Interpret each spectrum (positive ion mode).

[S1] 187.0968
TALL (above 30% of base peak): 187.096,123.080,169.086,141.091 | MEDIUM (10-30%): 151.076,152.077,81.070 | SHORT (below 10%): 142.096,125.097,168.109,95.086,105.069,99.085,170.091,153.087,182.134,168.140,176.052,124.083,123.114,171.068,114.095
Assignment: C9H15O4+; most likely C9H14O4 as [M+H]+. No structure assigned. tR 170 s.
Assigned peaks: 81.070 C6H9+ (C3H6O4 lost); 95.086 C7H11+ (C2H4O4 lost); 105.069 C8H9+ (CH6O4 lost); 123.080 C8H11O+ (CH2O2 + H2O lost); 141.091 C8H13O2+ (CH2O2 lost); 151.076 C9H11O2+ (2 H2O lost); 169.086 C9H13O3+ (H2O lost); 187.096 C9H15O4+ precursor

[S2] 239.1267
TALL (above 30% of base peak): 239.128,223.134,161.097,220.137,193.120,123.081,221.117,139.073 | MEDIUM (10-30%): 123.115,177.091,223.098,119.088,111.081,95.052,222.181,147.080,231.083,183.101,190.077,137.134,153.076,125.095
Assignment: Ion formula probably C13H19O4+. This scan alone may not settle the call. tR 170 s.

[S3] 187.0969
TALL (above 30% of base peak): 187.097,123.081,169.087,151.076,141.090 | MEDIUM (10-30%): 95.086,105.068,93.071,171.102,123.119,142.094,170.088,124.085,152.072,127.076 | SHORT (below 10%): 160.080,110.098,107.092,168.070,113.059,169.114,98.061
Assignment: Composition C9H15O4+; not identified further. This scan alone may not settle the call. tR 171 s.

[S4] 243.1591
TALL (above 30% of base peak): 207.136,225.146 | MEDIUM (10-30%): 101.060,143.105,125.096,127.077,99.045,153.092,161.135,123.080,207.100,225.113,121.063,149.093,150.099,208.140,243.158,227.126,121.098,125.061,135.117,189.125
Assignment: Composition C13H23O4+; not identified further. This scan alone may not settle the call. tR 171 s.

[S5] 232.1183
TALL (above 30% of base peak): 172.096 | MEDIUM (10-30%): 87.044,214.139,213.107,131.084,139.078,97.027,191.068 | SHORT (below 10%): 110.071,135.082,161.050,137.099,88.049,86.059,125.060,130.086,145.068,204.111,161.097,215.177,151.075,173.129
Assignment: C10H18NO5+; most likely C10H17NO5 as [M+H]+. No structure assigned. tR 172 s.
Structure candidates for C10H17NO5 [M+H]+, most likely first: 0.29 2-[acetyl(2-acetyloxyethyl)amino]ethyl acetate, CC(=O)OCCN(CCOC(C)=O)C(C)=O; 0.71 not listed
Assigned peaks: 87.044 C4H7O2+ (C6H11NO3 lost); 125.060 C7H9O2+ (C3H9NO3 lost); 130.086 C6H12NO2+ (C4H6O3 lost); 151.075 C9H11O2+ (CH7NO3 lost); 172.096 C8H14NO3+ (C2H4O2 lost)

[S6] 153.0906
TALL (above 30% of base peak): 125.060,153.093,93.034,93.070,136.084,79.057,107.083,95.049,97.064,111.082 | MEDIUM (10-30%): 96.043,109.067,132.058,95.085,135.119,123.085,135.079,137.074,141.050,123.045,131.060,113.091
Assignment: Composition C9H13O2+; not identified further. tR 172 s.

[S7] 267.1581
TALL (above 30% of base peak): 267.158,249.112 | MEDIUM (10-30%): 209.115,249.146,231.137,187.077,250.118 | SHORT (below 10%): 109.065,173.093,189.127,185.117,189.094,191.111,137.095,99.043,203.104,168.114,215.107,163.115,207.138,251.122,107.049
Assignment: Ion formula probably C15H23O4+. tR 173 s.

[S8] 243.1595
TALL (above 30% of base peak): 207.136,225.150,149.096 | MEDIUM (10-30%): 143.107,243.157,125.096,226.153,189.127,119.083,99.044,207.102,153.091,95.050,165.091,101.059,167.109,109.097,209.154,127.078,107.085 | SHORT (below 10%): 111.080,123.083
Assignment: C13H23O4+; most likely C13H22O4 as [M+H]+. No structure assigned. tR 173 s.

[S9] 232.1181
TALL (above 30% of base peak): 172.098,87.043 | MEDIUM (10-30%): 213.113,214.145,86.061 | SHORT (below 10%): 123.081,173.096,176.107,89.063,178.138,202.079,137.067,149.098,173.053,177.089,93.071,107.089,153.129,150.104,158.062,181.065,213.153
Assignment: C10H18NO5+; most likely C10H17NO5 as [M+H]+. No structure assigned. tR 173 s.
Structure candidates for C10H17NO5 [M+H]+, most likely first: 0.32 2-[acetyl(2-acetyloxyethyl)amino]ethyl acetate, CC(=O)OCCN(CCOC(C)=O)C(C)=O; 0.03 [(3R)-3-acetyloxy-4-amino-2,2-dimethyl-4-oxobutyl] acetate, CC(=O)OCC(C)(C)C(OC(C)=O)C(N)=O; 0.65 not listed
Assigned peaks: 86.061 C4H8NO+ (C6H10O4 lost); 123.081 C8H11O+ (C2H7NO4 lost); 172.098 C8H14NO3+ (C2H4O2 lost)

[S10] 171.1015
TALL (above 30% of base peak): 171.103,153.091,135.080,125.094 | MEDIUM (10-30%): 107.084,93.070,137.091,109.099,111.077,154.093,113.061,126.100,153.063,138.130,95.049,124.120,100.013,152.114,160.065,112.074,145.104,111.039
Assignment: Precursor loses H2O to 153.091, 2 H2O to 135.080. Low-mass fragments fit 93.070 C7H9+. tR 173 s.

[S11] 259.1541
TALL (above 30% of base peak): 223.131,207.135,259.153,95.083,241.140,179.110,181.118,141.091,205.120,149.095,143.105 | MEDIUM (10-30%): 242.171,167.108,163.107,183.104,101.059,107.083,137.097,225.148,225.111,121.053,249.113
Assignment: Ion formula probably C13H23O5+. This scan alone may not settle the call. Some main peaks are unassigned, so the spectrum may be mixed. tR 173 s.

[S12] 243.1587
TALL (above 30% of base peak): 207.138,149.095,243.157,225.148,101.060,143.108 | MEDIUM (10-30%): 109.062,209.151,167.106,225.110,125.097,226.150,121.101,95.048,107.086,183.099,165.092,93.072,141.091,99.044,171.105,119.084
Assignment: Composition C13H23O4+; not identified further. This scan alone may not settle the call. tR 174 s.

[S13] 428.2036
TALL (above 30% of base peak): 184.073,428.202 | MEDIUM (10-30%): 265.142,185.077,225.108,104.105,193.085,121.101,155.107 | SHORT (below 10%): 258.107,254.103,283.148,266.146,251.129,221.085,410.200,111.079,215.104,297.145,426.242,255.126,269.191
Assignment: Tentative formulas, best first: C19H30N3O8+, score 0.12. Low-mass fragments fit 121.101 C9H13+. tR 174 s.

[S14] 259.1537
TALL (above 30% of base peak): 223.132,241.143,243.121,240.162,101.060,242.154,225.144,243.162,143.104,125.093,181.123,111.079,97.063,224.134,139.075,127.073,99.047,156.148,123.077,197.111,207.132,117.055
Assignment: Precursor loses H2O to 241.143, 2 H2O to 223.132. Low-mass fragments fit 117.055 C5H9O3+. tR 175 s.

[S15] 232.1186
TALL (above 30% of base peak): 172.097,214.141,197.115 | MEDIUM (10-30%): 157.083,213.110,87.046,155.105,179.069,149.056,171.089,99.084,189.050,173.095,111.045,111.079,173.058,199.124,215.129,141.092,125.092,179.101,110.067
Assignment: Ion formula probably C10H18NO5+. Some main peaks are unassigned, so the spectrum may be mixed. tR 176 s.

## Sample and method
Listed for the study as a whole: Homo sapiens, environmental samples
MS platform: maXis
Preparation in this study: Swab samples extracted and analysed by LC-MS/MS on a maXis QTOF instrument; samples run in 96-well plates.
Sample: material: house floor surface
Project: Amazon skin and environmental samples
